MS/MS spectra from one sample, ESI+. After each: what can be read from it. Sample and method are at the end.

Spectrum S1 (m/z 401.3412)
81.0700 11 C6H9+
95.0854 7 C7H11+
121.1009 5 C9H13+
123.0417 8
145.1007 5 C11H13+
147.1167 14 C11H15+
159.1171 9 C12H15+
161.1324 17 C12H17+
173.1322 8 C13H17+
255.2107 90 C19H27+
256.2143 10
273.2212 100 C19H29O+
274.2245 13
401.3413 23 precursor
ID: C27H45O2+; most likely C27H44O2 as [M+H]+. No structure assigned. Retention 7.6 min.
Candidates, with the chance of each: C=C(C)CCC1OC2CC3C4CCC5CC(O)CCC5(C)C4CCC3(C)C2C1C as [M+H]+, p=28% | CC(CO)CCC1OC2CC3C4CCC5CC(O)CCC5(C)C4CCC3(C)C2C1C as [M+H-H2O]+, p=6% | CC(CO)CCC1OC2CC3C4CC=C5CCCCC5(C)C4CCC3(C)C2C1C as [M+H]+, p=5% | Sapogenins, CC1CCC2(OC1)OC1CC3C4CCC5CCCCC5(C)C4CCC3(C)C1C2C as [M+H]+, p=4% | other, p=57%

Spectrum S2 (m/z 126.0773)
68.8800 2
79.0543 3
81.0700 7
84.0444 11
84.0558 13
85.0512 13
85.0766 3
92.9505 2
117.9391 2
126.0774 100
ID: Ion formula C4H8N5+; adduct and structure open. Retention 9.4 min.

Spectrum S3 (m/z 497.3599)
60.9881 5
123.0417 13 C5H8NaO2+
137.0578 9 C6H10NaO2+
313.2141 14 C19H30NaO2+
333.0205 6
381.2762 7 C24H38NaO2+
418.3725 7
497.3618 100 precursor
ID: Ion formula probably C30H50NaO4+. Retention 7.3 min.

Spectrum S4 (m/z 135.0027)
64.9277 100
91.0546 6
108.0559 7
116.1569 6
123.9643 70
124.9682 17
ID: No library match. Formula: undetermined. Retention 11.7 min.

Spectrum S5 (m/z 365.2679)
83.0856 5 C6H11+
84.1006 5
107.0857 6 C8H11+
116.0570 5
123.0417 8
193.0833 12
263.2001 17 C17H27O2+
347.2578 34 C22H35O3+ loss of H2O
365.2685 100 precursor
ID: Ion formula probably C22H37O4+. Retention 7.5 min.

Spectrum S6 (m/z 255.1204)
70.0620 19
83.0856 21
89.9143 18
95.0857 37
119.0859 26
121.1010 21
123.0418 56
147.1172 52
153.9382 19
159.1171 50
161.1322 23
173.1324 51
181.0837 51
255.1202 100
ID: Ion formula probably C11H20NaO5+. Another ion of the same compound would help confirm this. Retention 8.3 min.

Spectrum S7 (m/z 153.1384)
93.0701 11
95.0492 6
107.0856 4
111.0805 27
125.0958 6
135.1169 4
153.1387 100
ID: Ion formula probably C9H17N2+. The call may need more than this one scan. Retention 9.1 min.

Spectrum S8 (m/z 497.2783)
53.0700 2
57.9781 2
123.0420 8
137.0573 5
205.7784 3
228.9316 3
441.2170 26 C24H35NaO4P+ loss of C4H8
497.2790 100 precursor
ID: Tentatively bis(2,4-ditert-butylphenyl) hydrogen phosphate, CC(C)(C)c1ccc(OP(=O)(O)Oc2ccc(C(C)(C)C)cc2C(C)(C)C)c(C(C)(C)C)c1 (C28H43O4P, [M+Na]+). Class: Organic phosphoric acids and derivatives. Another ion of the same compound would help confirm this. Retention 7.9 min.

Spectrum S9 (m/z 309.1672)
90.9767 65
123.0418 17 C5H8NaO2+
163.0729 6 C8H12NaO2+
169.0468 7 C6H10NaO4+
179.0682 13 C8H12NaO3+
193.0826 6 C9H14NaO3+
195.0987 5 C9H16NaO3+
221.1155 6 C11H18NaO3+ loss of C4H8O2
237.1102 34 C11H18NaO4+ loss of C4H8O
251.0899 8 C11H16NaO5+ loss of C4H10
251.1261 31 C12H20NaO4+ loss of C3H6O
262.8792 11
309.1671 100 precursor
ID: Ion formula probably C15H26NaO5+. Retention 11.9 min.

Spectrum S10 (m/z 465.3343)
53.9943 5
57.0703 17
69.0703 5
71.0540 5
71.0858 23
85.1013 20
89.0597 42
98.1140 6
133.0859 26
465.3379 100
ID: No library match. Ranked ion formulas (unconfirmed): C24H50O6P+ (score 0.37, explains 80%). By mass alone: 133.0859 C6H13O3+, 89.0597 C4H9O2+, 85.1013 C6H13+, 71.0858 C5H11+, 69.0703 C5H9+, 57.0703 C4H9+. Possible markers: 133.0859 (polyethylene glycol unit), 89.0597 (polyethylene glycol unit). Retention 7.2 min.

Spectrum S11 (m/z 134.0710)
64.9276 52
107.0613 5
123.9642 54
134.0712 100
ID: Ion formula C7H8N3+; adduct and structure open. Retention 10.4 min.

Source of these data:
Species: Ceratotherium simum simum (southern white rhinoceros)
MS platform: Q Exactive
Study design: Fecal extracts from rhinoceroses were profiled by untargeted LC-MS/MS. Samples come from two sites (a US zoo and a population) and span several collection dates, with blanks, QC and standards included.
Sample: health: healthy; extract: methanol-water (1:1); method: C18 reverse phase, positive ESI, Q Exactive; sex: male; material: feces
Study: SD Zoo - Rhino fecal samples 2019
